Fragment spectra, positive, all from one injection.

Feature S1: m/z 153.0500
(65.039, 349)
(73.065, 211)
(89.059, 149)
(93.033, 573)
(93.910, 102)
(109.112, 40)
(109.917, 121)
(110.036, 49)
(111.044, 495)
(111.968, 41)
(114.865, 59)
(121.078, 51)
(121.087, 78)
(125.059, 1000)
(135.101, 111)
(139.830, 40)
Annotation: Fragments with one fitting formula: 89.059 C4H9O2+, 65.039 C5H5+. No formula scored well. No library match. Retention 8.5 min.

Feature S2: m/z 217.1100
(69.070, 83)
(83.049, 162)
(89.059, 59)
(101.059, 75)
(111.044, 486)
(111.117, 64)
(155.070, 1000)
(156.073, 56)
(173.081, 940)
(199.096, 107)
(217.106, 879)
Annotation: Fragments with one fitting formula: 111.117 C8H15+, 83.049 C5H7O+, 69.070 C5H9+. No formula scored well. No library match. Retention 8.5 min.

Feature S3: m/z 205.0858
(57.070, 61) (C4H9+)
(128.951, 41)
(129.889, 47)
(135.833, 58)
(138.960, 75)
(143.861, 102)
(145.930, 51)
(149.023, 1000) (C8H5O3+)
(163.940, 81)
(202.971, 51)
Annotation: The ion is C12H13O3+. Confidence 0.99. Retention 8.5 min.
Candidates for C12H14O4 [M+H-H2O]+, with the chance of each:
- Diethyl phthalate, CCOC(=O)c1ccccc1C(=O)OCC (30%)
- Monobutyl phthalate, CCCCOC(=O)c1ccccc1C(=O)O (6%)
- none of these (64%)

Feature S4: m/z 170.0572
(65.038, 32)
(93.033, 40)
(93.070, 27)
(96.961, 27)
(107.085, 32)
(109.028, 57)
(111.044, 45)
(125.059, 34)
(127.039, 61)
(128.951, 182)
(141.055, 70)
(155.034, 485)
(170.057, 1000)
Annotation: Fragments with one fitting formula: 155.034 C7H7O4+, 141.055 C7H9O3+, 127.039 C6H7O3+, 125.059 C7H9O2+, 111.044 C6H7O2+, 109.028 C6H5O2+, 93.070 C7H9+, 93.033 C6H5O+, 65.038 C5H5+. No formula scored well. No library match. Retention 8.4 min.

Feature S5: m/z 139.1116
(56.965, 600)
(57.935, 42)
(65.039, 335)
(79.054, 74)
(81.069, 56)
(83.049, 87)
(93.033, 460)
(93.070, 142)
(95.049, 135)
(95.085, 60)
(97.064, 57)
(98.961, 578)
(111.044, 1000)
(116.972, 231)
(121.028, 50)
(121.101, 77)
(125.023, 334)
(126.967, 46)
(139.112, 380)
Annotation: The ion is C9H15O+. Much of the strong signal is not assigned to this ion. Retention 8.5 min.

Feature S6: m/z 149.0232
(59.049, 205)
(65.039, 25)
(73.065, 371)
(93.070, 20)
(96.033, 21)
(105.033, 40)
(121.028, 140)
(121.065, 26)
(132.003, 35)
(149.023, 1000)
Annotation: Tentative composition C8H5O3+. A better scan would help confirm this. Retention 8.5 min.

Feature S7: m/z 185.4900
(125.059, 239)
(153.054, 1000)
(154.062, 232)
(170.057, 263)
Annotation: No formula scored well. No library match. Retention 8.4 min.

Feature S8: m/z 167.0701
(73.065, 36)
(79.054, 166) (C6H7+)
(84.960, 481)
(93.070, 56) (C7H9+)
(107.049, 209) (C7H7O+)
(107.085, 28)
(111.021, 56)
(121.065, 84) (C8H9O+)
(121.101, 44)
(123.044, 28) (C7H7O2+)
(124.956, 24)
(125.059, 54) (C7H9O2+)
(135.044, 223) (C8H7O2+)
(142.967, 24)
(149.023, 32)
(149.060, 85) (C9H9O2+)
(149.096, 26)
(167.070, 1000) (C9H11O3+ (precursor))
Annotation: Likely formula C9H10O3 ([M+H]+, ion C9H11O3+). Confidence 0.79. Retention 8.5 min.

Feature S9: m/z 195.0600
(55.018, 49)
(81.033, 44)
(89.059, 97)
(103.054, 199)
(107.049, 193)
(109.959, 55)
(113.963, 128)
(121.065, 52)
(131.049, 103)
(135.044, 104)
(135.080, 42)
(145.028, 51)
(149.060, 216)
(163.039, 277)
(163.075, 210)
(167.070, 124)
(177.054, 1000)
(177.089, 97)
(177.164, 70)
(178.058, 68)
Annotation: Fragments with one fitting formula: 121.065 C8H9O+, 107.049 C7H7O+, 103.054 C8H7+. No formula scored well. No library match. Retention 8.5 min.

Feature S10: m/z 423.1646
(73.028, 94) (C3H5O2+)
(123.044, 154) (C7H7O2+)
(137.060, 49) (C8H9O2+)
(140.047, 412) (C7H8O3+•)
(155.070, 1000) (C8H11O3+)
(167.070, 61) (C9H11O3+)
(179.070, 51) (C10H11O3+)
(181.049, 473) (C9H9O4+)
(209.081, 317) (C11H13O4+)
(225.075, 49) (C11H13O5+)
(227.091, 272) (C11H15O5+)
Annotation: Likely formula C21H26O9 ([M+H]+, ion C21H27O9+). Confidence 0.85. Retention 8.4 min.
Candidates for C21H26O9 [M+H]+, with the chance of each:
- COc1cc(C(O)C(CO)Oc2c(OC)cc(C(=O)CCO)cc2OC)ccc1O (34%)
- none of these (66%)

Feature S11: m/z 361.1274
(105.034, 134) (C7H5O+)
(107.049, 106) (C7H7O+)
(123.044, 163) (C7H7O2+)
(125.059, 100) (C7H9O2+)
(137.059, 172) (C8H9O2+)
(149.060, 1000) (C9H9O2+)
(153.054, 125) (C8H9O3+)
(161.060, 115) (C10H9O2+)
(162.031, 106) (C9H6O3+•)
(162.068, 147) (C10H10O2+•)
(165.055, 141) (C9H9O3+)
(167.070, 966) (C9H11O3+)
(177.055, 543) (C10H9O3+)
(181.049, 460) (C9H9O4+)
(191.034, 472) (C10H7O4+)
(193.049, 366) (C10H9O4+)
(283.060, 442) (C16H11O5+)
(296.870, 107)
(311.057, 426)
(316.097, 103)
(343.081, 837)
(344.087, 118)
Annotation: Tentative composition C19H21O7+. Confidence 0.82. Retention 8.5 min.

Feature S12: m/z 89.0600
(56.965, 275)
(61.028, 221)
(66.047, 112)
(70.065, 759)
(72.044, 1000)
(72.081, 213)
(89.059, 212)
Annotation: Precursor loses C2H4 to 61.028. Fragments with one fitting formula: 61.028 C2H5O2+. No formula scored well. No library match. Retention 8.4 min.

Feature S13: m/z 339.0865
(113.050, 57)
(137.023, 313) (C7H5O3+)
(170.022, 48)
(324.062, 484) (C18H12O6+•)
(339.085, 1000) (C19H15O6+ (precursor))
Annotation: Tentative composition C19H15O6+. Confidence 0.79. Retention 8.5 min.

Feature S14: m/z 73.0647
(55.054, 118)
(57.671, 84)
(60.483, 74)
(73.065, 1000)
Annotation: The ion is C4H9O+. A better scan would help confirm this. Retention 8.4 min.

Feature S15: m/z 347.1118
(75.026, 314)
(91.054, 233) (C7H7+)
(93.070, 127) (C7H9+)
(109.101, 151) (C8H13+)
(119.085, 210) (C9H11+)
(121.064, 66) (C8H9O+)
(121.101, 161) (C9H13+)
(137.060, 1000) (C8H9O2+)
(137.096, 54) (C9H13O+)
(138.063, 58)
(147.044, 110) (C9H7O2+)
(147.081, 62) (C10H11O+)
(149.059, 234) (C9H9O2+)
(150.067, 56)
(151.039, 61) (C8H7O3+)
(165.091, 123) (C10H13O2+)
(181.049, 130) (C9H9O4+)
(193.049, 132) (C10H9O4+)
(286.219, 139)
(299.091, 458) (C17H15O5+)
(311.090, 72)
(329.101, 57) (C18H17O6+)
Annotation: Likely formula C18H18O7 ([M+H]+, ion C18H19O7+). Confidence 0.76. Retention 8.4 min.

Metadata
Organisms in the study include: Bacteria, Fungi
MS platform: Q Exactive Plus
Study design: Thirty wood species were naturally inoculated, wetted and held at high humidity to study how wood extractive chemistry relates to microbial growth. Wood shavings and surface swab extracts were profiled by reverse phase LC-MS/MS.
This injection: material: wood shavings extract; extract: 50% methanol soak; method: reverse phase LC-MS/MS, Q Exactive Plus
Data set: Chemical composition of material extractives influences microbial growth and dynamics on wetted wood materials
